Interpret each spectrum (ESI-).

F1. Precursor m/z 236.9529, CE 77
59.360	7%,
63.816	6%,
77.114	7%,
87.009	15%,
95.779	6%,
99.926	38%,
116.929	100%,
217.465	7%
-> Likely inorganic or metal-containing ion. This scan alone may not settle the call. Retention 687 s.

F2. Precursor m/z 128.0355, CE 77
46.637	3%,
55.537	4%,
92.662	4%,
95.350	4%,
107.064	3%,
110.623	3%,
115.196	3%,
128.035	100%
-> Best ion formula, uncertain: C5H6NO3-. This scan alone may not settle the call. Retention 686 s.

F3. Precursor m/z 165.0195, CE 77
40.208	17%,
42.314	15%,
45.458	15%,
46.493	17%,
50.544	17%,
121.030	100% C7H5O2- (CO2 lost)
-> C8H5O4-; most likely C8H6O4 as [M-H]-. No structure assigned. This scan alone may not settle the call. Retention 686 s.

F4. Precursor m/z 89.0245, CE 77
43.019	58% C2H3O- (CH2O2 lost),
62.798	12%,
69.780	12%,
89.025	100% precursor
-> The ion is C3H5O3-. This scan alone may not settle the call. Retention 684 s.

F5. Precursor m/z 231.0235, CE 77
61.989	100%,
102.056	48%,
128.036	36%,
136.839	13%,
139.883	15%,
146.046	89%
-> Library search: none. No confident formula. Retention 685 s.

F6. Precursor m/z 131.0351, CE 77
45.416	10%,
71.311	8%,
76.353	9%,
87.045	100% C4H7O2- (CO2 lost),
113.025	12% C5H5O3- (H2O lost),
131.035	26% precursor
-> The ion is C5H7O4-. Class: Fatty Acyls. Retention 686 s.

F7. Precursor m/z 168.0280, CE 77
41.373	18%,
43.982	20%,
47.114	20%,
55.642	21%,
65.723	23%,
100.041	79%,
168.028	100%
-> The ion is C5H7NNaO4-. Another ion of the same compound would help confirm this. Retention 687 s.

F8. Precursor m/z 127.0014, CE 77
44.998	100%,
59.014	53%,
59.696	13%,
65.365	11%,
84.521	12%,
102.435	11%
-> Reads as salt cluster ion (C3H4O4Na-). Retention 685 s.

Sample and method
Instrument: Thermo Orbitrap Exploris 240
Run type: pooled QC
Run details: material: Bacterial cells
Project: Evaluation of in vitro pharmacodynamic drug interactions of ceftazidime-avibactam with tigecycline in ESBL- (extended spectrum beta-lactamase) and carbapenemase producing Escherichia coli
